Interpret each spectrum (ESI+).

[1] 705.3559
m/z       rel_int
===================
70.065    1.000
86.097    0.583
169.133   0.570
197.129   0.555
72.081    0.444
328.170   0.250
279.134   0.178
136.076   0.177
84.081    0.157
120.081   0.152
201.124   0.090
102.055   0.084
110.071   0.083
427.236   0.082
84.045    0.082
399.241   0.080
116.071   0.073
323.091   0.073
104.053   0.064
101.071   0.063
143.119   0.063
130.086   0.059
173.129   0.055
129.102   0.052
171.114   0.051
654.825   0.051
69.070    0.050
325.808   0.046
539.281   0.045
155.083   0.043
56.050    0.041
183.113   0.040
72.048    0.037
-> Fragments with one fitting formula: 143.119 C7H15N2O+, 136.076 C8H10NO+, 120.081 C8H10N+, 116.071 C5H10NO2+, 102.055 C4H8NO2+, 101.071 C4H9N2O+, 86.097 C5H12N+, 84.081 C5H10N+, 84.045 C4H6NO+, 72.081 C4H10N+, 70.065 C4H8N+, 69.070 C5H9+. Often a marker: 136.076 (tyrosine immonium), 120.081 (phenylalanine immonium), 86.097 (leucine or isoleucine immonium); isomers are possible. No formula scored well. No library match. Retention 185 s.

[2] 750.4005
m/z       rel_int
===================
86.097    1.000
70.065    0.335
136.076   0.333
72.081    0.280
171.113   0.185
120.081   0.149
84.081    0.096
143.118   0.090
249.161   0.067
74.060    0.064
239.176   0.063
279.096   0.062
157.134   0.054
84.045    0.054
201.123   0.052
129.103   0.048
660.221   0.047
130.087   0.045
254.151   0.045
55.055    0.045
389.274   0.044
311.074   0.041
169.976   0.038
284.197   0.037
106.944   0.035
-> Fragments with one fitting formula: 157.134 C8H17N2O+, 143.118 C7H15N2O+, 120.081 C8H10N+, 86.097 C5H12N+, 84.081 C5H10N+, 84.045 C4H6NO+, 74.060 C3H8NO+, 72.081 C4H10N+, 70.065 C4H8N+. Often a marker: 86.097 (leucine or isoleucine immonium), 70.065 (proline immonium); isomers are possible. Ranked ion formulas (unconfirmed): C34H60N3O15+, score 0.10. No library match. Retention 186 s.

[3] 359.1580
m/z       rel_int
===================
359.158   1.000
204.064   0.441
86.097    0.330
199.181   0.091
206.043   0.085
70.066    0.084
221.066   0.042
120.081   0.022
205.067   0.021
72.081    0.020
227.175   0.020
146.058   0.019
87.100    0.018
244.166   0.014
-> Ion C17H24N2NaO5+, likely [M+Na]+ of C17H24N2O5; structure open. Retention 187 s.
Peak formulas, by exact mass: 359.158 C17H24N2NaO5+ (precursor) | 206.043 C8H9NNaO4+ | 204.064 C9H11NNaO3+ | 146.058 C7H9NNaO+ | 120.081 C8H10N+ | 86.097 C5H12N+ | 72.081 C4H10N+ | 70.066 C4H8N+

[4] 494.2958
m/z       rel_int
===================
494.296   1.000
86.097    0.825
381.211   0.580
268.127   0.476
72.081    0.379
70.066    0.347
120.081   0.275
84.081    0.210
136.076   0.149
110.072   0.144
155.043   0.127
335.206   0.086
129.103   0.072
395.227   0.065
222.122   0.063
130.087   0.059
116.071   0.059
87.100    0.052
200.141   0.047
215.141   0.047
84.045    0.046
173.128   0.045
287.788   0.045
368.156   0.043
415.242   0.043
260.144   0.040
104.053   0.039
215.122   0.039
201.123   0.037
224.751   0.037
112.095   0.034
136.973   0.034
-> Ion C22H41N5NaO6+, likely [M+Na]+ of C22H41N5O6; structure open. Class: Carboxylic acids and derivatives. Another ion of the same compound would help confirm this. Retention 187 s.
Peak formulas, by exact mass: 494.296 C22H41N5NaO6+ (precursor) | 395.227 C17H32N4NaO5+ (loss of C5H9NO) | 381.211 C16H30N4NaO5+ | 368.156 C13H23N5NaO6+ | 335.206 C15H28N4NaO3+ | 260.144 C19H18N+ | 222.122 C9H17N3NaO2+ | 215.141 C13H20NaO+ | 201.123 C9H17N2O3+ | 173.128 C8H17N2O2+ | 155.043 C4H8N2NaO3+ | 136.076 C8H10NO+ | 130.087 C6H12NO2+ | 129.103 C6H13N2O+ | 120.081 C8H10N+ | 116.071 C5H10NO2+ | 110.072 C5H8N3+ | 86.097 C5H12N+ | 84.081 C5H10N+ | 84.045 C4H6NO+ | 72.081 C4H10N+ | 70.066 C4H8N+

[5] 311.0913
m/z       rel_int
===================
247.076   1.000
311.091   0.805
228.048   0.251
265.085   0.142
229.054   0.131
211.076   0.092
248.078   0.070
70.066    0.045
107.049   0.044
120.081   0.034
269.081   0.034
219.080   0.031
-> Ion C18H15O5+, likely [M+H]+ of C18H14O5; structure open. Retention 188 s.
Peak formulas, by exact mass: 311.091 C18H15O5+ (precursor) | 265.085 C17H13O3+ (loss of CH2O2) | 247.076 C17H11O2+ (loss of CH2O2 + H2O) | 211.076 C14H11O2+ | 107.049 C7H7O+

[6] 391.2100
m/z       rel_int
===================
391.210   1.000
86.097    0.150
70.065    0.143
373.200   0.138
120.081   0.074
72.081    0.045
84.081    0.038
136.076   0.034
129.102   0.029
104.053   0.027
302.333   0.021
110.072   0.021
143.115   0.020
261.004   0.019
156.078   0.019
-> Precursor loses H2O to 373.200. Fragments with one fitting formula: 120.081 C8H10N+, 86.097 C5H12N+, 84.081 C5H10N+, 72.081 C4H10N+, 70.065 C4H8N+. Often a marker: 120.081 (phenylalanine immonium), 86.097 (leucine or isoleucine immonium), 84.081 (lysine or pipecolate immonium); isomers are possible. No formula scored well. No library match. Retention 188 s.

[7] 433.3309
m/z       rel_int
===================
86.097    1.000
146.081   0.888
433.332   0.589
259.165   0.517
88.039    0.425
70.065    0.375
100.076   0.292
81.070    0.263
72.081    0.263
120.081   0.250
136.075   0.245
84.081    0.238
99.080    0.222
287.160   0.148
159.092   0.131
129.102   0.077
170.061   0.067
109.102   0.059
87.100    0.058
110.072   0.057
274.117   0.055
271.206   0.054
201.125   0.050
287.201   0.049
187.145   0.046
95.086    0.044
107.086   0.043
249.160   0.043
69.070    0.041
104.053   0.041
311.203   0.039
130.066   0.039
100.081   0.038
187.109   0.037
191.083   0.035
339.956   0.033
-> Fragments with one fitting formula: 159.092 C10H11N2+, 146.081 C6H12NO3+, 120.081 C8H10N+, 109.102 C8H13+, 100.076 C5H10NO+, 88.039 C3H6NO2+, 86.097 C5H12N+, 84.081 C5H10N+, 81.070 C6H9+, 72.081 C4H10N+, 70.065 C4H8N+. Often a marker: 120.081 (phenylalanine immonium), 86.097 (leucine or isoleucine immonium), 84.081 (lysine or pipecolate immonium); isomers are possible. No formula scored well. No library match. Retention 188 s.

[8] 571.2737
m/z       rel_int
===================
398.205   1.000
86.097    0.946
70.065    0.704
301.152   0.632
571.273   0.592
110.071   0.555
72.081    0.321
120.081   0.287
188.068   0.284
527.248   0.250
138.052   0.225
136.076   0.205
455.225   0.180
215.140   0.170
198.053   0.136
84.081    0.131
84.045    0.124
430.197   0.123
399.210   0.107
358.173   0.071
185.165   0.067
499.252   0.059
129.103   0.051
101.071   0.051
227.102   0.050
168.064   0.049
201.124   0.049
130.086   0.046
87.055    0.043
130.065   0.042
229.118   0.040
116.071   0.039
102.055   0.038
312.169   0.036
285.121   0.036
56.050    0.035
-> Best ion formula, uncertain: C27H40N4NaO8+. Another ion of the same compound would help confirm this. Retention 188 s.
Peak formulas, by exact mass: 571.273 C27H40N4NaO8+ (precursor) | 499.252 C24H36N4NaO6+ (loss of C3H4O2) | 398.205 C20H29N3NaO4+ | 358.173 C17H25N3NaO4+ | 227.102 C10H15N2O4+ | 201.124 C9H17N2O3+ | 198.053 C10H9NNaO2+ | 188.068 C9H11NNaO2+ | 185.165 C10H21N2O+ | 168.064 C6H11NNaO3+ | 138.052 C5H9NNaO2+ | 136.076 C8H10NO+ | 130.086 C6H12NO2+ | 130.065 C9H8N+ | 129.103 C6H13N2O+ | 120.081 C8H10N+ | 110.071 C5H8N3+ | 101.071 C4H9N2O+ | 87.055 C3H7N2O+ | 86.097 C5H12N+ | 84.081 C5H10N+ | 84.045 C4H6NO+ | 72.081 C4H10N+ | 70.065 C4H8N+

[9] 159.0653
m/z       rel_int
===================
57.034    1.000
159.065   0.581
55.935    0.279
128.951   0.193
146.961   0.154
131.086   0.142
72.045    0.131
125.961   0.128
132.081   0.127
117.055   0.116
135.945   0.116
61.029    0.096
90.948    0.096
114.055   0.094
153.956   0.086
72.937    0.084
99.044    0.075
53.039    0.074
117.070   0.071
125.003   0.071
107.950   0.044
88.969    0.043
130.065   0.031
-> Ion formula C7H11O4+; adduct and structure open. This scan alone may not settle the call. Retention 189 s.

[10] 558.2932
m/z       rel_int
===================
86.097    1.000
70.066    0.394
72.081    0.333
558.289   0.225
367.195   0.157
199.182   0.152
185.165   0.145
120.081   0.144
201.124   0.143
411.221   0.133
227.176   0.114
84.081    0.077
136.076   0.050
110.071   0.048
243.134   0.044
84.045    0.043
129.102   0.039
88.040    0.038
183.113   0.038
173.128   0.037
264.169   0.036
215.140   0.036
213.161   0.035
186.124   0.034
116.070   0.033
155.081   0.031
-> Best ion formula, uncertain: C26H41N5NaO7+. Another ion of the same compound would help confirm this. Retention 189 s.
Peak formulas, by exact mass: 558.289 C26H41N5NaO7+ (precursor) | 411.221 C17H32N4NaO6+ | 367.195 C15H28N4NaO5+ | 243.134 C11H19N2O4+ | 227.176 C12H23N2O2+ | 201.124 C9H17N2O3+ | 199.182 C11H23N2O+ | 185.165 C10H21N2O+ | 136.076 C8H10NO+ | 120.081 C8H10N+ | 110.071 C5H8N3+ | 86.097 C5H12N+ | 84.081 C5H10N+ | 84.045 C4H6NO+ | 72.081 C4H10N+ | 70.066 C4H8N+

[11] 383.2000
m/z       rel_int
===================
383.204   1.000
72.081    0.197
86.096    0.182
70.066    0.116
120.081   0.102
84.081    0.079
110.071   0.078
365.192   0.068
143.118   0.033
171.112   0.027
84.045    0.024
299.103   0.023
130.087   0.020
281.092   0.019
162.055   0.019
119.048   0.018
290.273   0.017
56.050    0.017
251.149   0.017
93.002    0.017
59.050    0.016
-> Fragments with one fitting formula: 130.087 C6H12NO2+, 120.081 C8H10N+, 110.071 C5H8N3+, 86.096 C5H12N+, 84.081 C5H10N+, 84.045 C4H6NO+, 72.081 C4H10N+, 70.066 C4H8N+, 59.050 C3H7O+, 56.050 C3H6N+. Often a marker: 120.081 (phenylalanine immonium), 110.071 (histidine immonium), 86.096 (leucine or isoleucine immonium); isomers are possible. No formula scored well. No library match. Retention 189 s.

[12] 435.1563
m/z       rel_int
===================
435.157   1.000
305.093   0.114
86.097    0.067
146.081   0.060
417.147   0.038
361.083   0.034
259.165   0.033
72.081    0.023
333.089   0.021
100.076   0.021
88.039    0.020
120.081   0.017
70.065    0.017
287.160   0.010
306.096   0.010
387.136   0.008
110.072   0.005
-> Ion C19H28N2NaO6S+, likely [M+Na]+ of C19H28N2O6S; structure open. This scan alone may not settle the call. Retention 190 s.
Peak formulas, by exact mass: 435.157 C19H28N2NaO6S+ (precursor) | 417.147 C19H26N2NaO5S+ (loss of H2O) | 387.136 C18H24N2NaO4S+ (loss of CH4O2) | 361.083 C15H18N2NaO5S+ (loss of C4H10O) | 333.089 C14H18N2NaO4S+ | 305.093 C13H18N2NaO3S+ | 259.165 C12H23N2O4+ | 146.081 C6H12NO3+ | 120.081 C8H10N+ | 100.076 C5H10NO+ | 88.039 C3H6NO2+ | 86.097 C5H12N+ | 72.081 C4H10N+ | 70.065 C4H8N+
Structure candidates for C19H28N2O6S [M+Na]+, most likely first: 0.13 CC(C)(CO)C(O)C(=O)NCCC(=O)NCCSC(=O)C(O)c1ccccc1 (in silico) | 0.04 CC(C)(CO)C(O)C(=O)NCCC(=O)NCCSC(=O)Cc1ccc(O)cc1 (in silico) | 0.83 something else

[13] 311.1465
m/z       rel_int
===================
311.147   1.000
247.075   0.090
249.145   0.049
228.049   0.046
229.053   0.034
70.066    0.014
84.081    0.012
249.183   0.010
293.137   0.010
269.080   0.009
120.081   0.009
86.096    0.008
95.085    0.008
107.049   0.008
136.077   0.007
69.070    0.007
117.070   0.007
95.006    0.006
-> Precursor loses H2O to 293.137. Fragments with one fitting formula: 120.081 C8H10N+, 117.070 C9H9+, 95.085 C7H11+, 86.096 C5H12N+, 84.081 C5H10N+, 70.066 C4H8N+, 69.070 C5H9+. Often a marker: 70.066 (proline immonium); isomers are possible. No formula scored well. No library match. Retention 190 s.

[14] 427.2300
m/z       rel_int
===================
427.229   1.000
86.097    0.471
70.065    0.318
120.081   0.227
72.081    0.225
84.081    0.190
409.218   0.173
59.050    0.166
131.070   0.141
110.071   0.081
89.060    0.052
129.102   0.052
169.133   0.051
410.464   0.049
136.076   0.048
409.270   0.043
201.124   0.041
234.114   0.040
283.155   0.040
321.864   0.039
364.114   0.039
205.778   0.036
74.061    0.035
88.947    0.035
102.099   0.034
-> Fragments with one fitting formula: 120.081 C8H10N+, 110.071 C5H8N3+, 89.060 C4H9O2+, 86.097 C5H12N+, 84.081 C5H10N+, 74.061 C3H8NO+, 72.081 C4H10N+, 70.065 C4H8N+, 59.050 C3H7O+. Often a marker: 120.081 (phenylalanine immonium), 110.071 (histidine immonium), 86.097 (leucine or isoleucine immonium); isomers are possible. Ranked ion formulas (unconfirmed): C18H31N6O6+, score 0.34. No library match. Retention 191 s.

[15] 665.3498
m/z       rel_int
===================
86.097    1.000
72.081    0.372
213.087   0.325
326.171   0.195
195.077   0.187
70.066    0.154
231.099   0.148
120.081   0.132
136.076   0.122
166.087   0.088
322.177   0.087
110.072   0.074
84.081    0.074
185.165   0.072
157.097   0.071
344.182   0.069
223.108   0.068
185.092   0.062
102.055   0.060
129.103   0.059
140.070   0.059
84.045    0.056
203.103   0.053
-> Best ion formula, uncertain: C31H49N6O10+. Retention 192 s.
Peak formulas, by exact mass: 344.182 C15H26N3O6+ | 326.171 C15H24N3O5+ | 322.177 C16H24N3O4+ | 223.108 C11H15N2O3+ | 213.087 C9H13N2O4+ | 195.077 C9H11N2O3+ | 185.165 C10H21N2O+ | 185.092 C8H13N2O3+ | 166.087 C9H12NO2+ | 157.097 C7H13N2O2+ | 140.070 C7H10NO2+ | 136.076 C8H10NO+ | 129.103 C6H13N2O+ | 120.081 C8H10N+ | 110.072 C5H8N3+ | 102.055 C4H8NO2+ | 86.097 C5H12N+ | 84.081 C5H10N+ | 84.045 C4H6NO+ | 72.081 C4H10N+ | 70.066 C4H8N+

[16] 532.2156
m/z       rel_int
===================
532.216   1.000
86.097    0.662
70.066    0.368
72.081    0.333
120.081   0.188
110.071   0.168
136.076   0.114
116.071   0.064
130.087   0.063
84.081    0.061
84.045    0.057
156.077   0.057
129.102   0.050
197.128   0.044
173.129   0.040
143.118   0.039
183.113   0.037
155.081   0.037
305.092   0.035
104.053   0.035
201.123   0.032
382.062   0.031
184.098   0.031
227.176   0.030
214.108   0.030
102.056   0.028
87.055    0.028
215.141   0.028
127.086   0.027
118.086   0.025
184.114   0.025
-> Fragments with one fitting formula: 156.077 C6H10N3O2+, 130.087 C6H12NO2+, 120.081 C8H10N+, 116.071 C5H10NO2+, 86.097 C5H12N+, 84.081 C5H10N+, 84.045 C4H6NO+, 72.081 C4H10N+, 70.066 C4H8N+. Often a marker: 120.081 (phenylalanine immonium), 86.097 (leucine or isoleucine immonium), 70.066 (proline immonium); isomers are possible. No formula scored well. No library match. Retention 192 s.

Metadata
Species: Mus musculus
MS platform: Q Exactive
Study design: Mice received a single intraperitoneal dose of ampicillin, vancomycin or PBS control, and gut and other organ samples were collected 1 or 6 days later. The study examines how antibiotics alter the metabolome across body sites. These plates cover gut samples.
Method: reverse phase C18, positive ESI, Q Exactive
Extract: methanol-water (1:1)
Material: caecum
Project: ABX 3D Mouse Plates 1-16
MassIVE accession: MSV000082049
